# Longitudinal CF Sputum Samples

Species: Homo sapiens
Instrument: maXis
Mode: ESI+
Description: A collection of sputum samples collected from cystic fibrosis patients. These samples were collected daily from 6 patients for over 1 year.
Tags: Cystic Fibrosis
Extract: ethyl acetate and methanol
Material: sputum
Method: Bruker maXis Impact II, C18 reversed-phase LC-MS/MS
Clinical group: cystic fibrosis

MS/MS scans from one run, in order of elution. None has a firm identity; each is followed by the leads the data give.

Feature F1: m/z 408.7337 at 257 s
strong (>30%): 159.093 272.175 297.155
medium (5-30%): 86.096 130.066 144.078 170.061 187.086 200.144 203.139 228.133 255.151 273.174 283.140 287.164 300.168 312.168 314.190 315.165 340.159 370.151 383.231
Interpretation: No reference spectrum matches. Formula: undetermined. By mass alone: 86.096 C5H12N+.

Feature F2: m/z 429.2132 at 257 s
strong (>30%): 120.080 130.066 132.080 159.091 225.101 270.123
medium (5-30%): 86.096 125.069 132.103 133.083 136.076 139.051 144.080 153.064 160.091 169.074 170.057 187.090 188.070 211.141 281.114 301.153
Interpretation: Best ion formula, uncertain: C22H29N4O5+. This scan alone may not settle the call.
Peak assignments: 86.096 C5H12N+ | 120.080 C8H10N+ | 130.066 C9H8N+ | 132.080 C9H10N+ | 136.076 C8H10NO+ | 144.080 C10H10N+ | 159.091 C10H11N2+ | 169.074 C8H11NO3+• | 170.057 C8H10O4+• | 188.070 C11H10NO2+ | 225.101 C14H13N2O+ | 270.123 C15H16N3O2+ | 281.114 C13H17N2O5+ | 301.153 C17H21N2O3+

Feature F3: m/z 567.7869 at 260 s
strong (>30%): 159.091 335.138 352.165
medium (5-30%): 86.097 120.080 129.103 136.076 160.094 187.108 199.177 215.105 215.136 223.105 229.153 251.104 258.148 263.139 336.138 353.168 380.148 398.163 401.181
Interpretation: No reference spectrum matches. Formula: undetermined. By mass alone: 159.091 C10H11N2+, 136.076 C8H10NO+, 86.097 C5H12N+.

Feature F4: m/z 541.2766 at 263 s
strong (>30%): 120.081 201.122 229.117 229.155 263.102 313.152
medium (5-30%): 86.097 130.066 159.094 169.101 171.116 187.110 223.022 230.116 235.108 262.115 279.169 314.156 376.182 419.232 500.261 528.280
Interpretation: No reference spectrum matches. Formula: undetermined. By mass alone: 169.101 C13H13+.

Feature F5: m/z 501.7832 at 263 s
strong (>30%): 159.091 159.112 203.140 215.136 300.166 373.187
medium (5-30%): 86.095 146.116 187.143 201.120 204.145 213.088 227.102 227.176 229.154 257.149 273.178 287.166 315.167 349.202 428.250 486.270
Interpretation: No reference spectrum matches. Formula: undetermined. By mass alone: 159.091 C10H11N2+.

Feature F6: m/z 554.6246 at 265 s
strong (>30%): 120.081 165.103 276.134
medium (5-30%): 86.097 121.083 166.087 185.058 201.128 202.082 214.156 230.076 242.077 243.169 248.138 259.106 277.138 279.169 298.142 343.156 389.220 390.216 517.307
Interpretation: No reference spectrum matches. Formula: undetermined. By mass alone: 166.087 C9H12NO2+, 165.103 C9H13N2O+.

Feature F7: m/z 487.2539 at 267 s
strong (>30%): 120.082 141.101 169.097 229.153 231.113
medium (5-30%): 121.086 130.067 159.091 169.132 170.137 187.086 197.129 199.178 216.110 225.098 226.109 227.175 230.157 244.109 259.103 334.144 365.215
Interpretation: Best ion formula, uncertain: C25H35N4O6+.

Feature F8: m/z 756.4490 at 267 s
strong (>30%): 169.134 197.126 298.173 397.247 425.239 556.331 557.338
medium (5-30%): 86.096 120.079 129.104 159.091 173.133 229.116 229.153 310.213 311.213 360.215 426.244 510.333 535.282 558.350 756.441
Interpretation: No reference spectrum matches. Formula: undetermined. By mass alone: 159.091 C10H11N2+, 86.096 C5H12N+.
